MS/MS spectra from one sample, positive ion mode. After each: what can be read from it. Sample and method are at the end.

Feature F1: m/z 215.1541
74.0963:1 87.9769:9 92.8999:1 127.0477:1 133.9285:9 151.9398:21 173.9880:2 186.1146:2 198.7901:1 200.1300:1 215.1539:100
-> Reads as inorganic or metal-containing ion. Retention time: 8.6 min.

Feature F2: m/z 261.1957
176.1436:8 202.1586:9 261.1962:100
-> Tentative composition C16H25N2O+. Retention time: 8.8 min.
Annotated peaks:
176.1436 C12H18N+
202.1586 C14H20N+
261.1962 C16H25N2O+ precursor
Structure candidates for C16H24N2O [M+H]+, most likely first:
0.10 N-[2-(4-benzylpiperidin-1-yl)ethyl]acetamide, CC(=O)NCCN1CCC(Cc2ccccc2)CC1
0.90 other

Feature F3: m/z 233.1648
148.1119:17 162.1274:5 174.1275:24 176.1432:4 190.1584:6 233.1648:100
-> Likely formula C14H20N2O ([M+H]+, ion C14H21N2O+). Retention time: 8.5 min.
Annotated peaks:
148.1119 C10H14N+
162.1274 C11H16N+
174.1275 C12H16N+
176.1432 C12H18N+
190.1584 C13H20N+
233.1648 C14H21N2O+ precursor

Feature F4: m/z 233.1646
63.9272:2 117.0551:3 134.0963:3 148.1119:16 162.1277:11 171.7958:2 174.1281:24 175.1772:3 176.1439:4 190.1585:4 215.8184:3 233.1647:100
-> Likely formula C14H20N2O ([M+H]+, ion C14H21N2O+). Retention time: 8.7 min.
Annotated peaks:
134.0963 C9H12N+
148.1119 C10H14N+
162.1277 C11H16N+
174.1281 C12H16N+
176.1439 C12H18N+
190.1585 C13H20N+
233.1647 C14H21N2O+ precursor

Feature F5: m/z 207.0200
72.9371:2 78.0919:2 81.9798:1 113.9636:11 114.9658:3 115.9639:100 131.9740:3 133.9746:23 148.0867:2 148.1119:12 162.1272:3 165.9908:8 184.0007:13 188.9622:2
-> Reads as inorganic or metal-containing ion. Retention time: 8.5 min.

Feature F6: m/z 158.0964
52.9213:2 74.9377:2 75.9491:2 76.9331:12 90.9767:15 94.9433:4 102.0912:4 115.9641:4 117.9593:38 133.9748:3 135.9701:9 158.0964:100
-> Reads as inorganic or metal-containing ion. Retention time: 8.5 min.

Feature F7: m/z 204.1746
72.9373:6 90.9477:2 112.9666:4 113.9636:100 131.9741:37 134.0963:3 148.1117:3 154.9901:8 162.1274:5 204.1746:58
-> Tentative composition C14H22N+. The call may need more than this one scan. Some main peaks are unassigned, so the spectrum may be mixed. Retention time: 8.7 min.

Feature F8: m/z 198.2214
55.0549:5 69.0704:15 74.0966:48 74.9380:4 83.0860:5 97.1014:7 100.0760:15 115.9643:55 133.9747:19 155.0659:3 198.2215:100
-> Likely formula C13H27N ([M+H]+, ion C13H28N+). Retention time: 8.8 min.

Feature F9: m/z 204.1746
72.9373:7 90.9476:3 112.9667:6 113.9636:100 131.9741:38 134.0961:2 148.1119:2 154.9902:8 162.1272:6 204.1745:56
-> Tentative composition C14H22N+. The call may need more than this one scan. Some main peaks are unassigned, so the spectrum may be mixed. Retention time: 8.6 min.

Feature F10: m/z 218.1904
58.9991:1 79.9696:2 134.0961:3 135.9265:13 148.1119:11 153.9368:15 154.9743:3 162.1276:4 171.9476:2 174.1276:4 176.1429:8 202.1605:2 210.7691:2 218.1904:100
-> Tentative composition C15H24N+. Retention time: 8.7 min.

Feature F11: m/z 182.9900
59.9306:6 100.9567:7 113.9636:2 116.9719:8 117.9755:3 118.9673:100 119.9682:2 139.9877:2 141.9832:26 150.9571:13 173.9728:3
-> Reads as inorganic or metal-containing ion. Retention time: 8.9 min.

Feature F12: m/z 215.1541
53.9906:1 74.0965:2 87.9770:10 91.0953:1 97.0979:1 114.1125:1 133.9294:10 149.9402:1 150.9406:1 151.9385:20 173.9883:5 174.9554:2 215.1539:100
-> Reads as inorganic or metal-containing ion. Retention time: 8.5 min.

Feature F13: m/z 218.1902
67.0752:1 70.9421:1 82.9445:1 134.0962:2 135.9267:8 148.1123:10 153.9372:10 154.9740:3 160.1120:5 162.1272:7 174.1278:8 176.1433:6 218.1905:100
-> Tentative composition C15H24N+. Retention time: 8.9 min.
Annotated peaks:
134.0962 C9H12N+
148.1123 C10H14N+
160.1120 C11H14N+
162.1272 C11H16N+
174.1278 C12H16N+
176.1433 C12H18N+
218.1905 C15H24N+ precursor
Structure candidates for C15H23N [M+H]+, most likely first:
0.21 3,5,5,8,8-pentamethyl-6,7-dihydronaphthalen-2-amine, Cc1cc2c(cc1N)C(C)(C)CCC2(C)C
0.15 Myrmicarin 217, CCCc1c(CC)c2n3c1CCC3CCC2
0.64 other

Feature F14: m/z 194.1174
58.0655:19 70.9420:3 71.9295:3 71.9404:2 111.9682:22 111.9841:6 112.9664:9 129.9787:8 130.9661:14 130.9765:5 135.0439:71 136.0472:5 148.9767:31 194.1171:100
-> Likely formula C11H16NO2 ([M]+, ion C11H16NO2+). Retention time: 8.5 min.
Annotated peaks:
58.0655 C3H8N+
135.0439 C8H7O2+
194.1171 C11H16NO2+ precursor
Structure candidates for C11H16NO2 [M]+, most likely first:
0.53 (4-carboxyphenyl)methyl-trimethylazanium, C[N+](C)(C)Cc1ccc(C(=O)O)cc1
0.47 other

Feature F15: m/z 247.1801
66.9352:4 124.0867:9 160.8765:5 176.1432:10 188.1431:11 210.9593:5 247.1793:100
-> Tentative composition C15H23N2O+. This scan alone may not settle the call. Retention time: 8.7 min.

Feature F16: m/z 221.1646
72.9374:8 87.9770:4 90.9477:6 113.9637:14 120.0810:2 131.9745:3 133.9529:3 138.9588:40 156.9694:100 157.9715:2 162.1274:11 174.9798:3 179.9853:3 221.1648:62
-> Reads as inorganic or metal-containing ion. Retention time: 8.6 min.

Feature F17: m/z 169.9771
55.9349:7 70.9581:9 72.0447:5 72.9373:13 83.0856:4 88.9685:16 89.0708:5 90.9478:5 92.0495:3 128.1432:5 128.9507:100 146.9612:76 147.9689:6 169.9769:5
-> Reads as inorganic or metal-containing ion. Retention time: 8.5 min.

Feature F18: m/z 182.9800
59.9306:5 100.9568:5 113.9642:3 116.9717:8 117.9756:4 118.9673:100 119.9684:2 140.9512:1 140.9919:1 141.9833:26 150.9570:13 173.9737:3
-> Reads as inorganic or metal-containing ion. Retention time: 8.6 min.

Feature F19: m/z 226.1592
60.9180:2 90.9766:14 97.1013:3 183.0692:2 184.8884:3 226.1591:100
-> Tentative composition C16H20N+. This scan alone may not settle the call. Retention time: 8.6 min.

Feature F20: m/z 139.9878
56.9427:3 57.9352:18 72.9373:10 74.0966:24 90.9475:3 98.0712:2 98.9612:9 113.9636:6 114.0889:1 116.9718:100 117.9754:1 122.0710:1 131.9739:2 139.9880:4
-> Reads as inorganic or metal-containing ion. Retention time: 8.9 min.

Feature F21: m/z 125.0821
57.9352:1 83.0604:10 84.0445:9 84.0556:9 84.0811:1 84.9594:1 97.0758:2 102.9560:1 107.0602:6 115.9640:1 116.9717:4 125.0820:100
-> Tentative composition C5H9N4+. Retention time: 8.7 min.

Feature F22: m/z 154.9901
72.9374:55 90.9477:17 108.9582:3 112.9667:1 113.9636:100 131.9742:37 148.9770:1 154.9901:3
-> Reads as inorganic or metal-containing ion. Retention time: 8.8 min.

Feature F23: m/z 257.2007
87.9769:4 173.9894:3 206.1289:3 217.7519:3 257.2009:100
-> Tentative composition C17H25N2+. This ion alone may not settle the call. Retention time: 8.6 min.

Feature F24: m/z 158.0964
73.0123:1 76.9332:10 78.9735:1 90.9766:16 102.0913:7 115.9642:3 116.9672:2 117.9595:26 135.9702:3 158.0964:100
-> Reads as inorganic or metal-containing ion. This scan alone may not settle the call. Retention time: 8.7 min.

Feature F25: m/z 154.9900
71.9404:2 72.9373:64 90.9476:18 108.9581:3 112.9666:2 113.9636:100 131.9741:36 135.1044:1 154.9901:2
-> Reads as inorganic or metal-containing ion. Retention time: 8.6 min.

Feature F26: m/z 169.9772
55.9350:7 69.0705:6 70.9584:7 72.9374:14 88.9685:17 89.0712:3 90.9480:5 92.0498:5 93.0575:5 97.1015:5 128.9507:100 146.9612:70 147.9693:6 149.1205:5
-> Reads as inorganic or metal-containing ion. Retention time: 8.6 min.

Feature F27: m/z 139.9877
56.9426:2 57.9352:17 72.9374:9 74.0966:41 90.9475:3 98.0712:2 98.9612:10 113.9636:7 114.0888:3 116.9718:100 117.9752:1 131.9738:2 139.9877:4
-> Reads as inorganic or metal-containing ion. Retention time: 8.5 min.

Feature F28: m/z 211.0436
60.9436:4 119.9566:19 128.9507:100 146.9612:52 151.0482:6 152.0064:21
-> Reads as inorganic or metal-containing ion. Retention time: 8.9 min.

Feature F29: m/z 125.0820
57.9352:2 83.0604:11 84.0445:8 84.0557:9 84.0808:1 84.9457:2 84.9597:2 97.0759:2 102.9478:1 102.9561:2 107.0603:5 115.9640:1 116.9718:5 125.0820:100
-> Tentative composition C5H9N4+. Retention time: 8.5 min.

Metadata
Organism or sample type: Rattus
Mass spectrometer: Q Exactive
Preparation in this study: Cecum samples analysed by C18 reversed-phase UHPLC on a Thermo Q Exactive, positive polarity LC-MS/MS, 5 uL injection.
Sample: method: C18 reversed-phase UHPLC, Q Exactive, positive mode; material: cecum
Data set: SEED - Rat Cecum
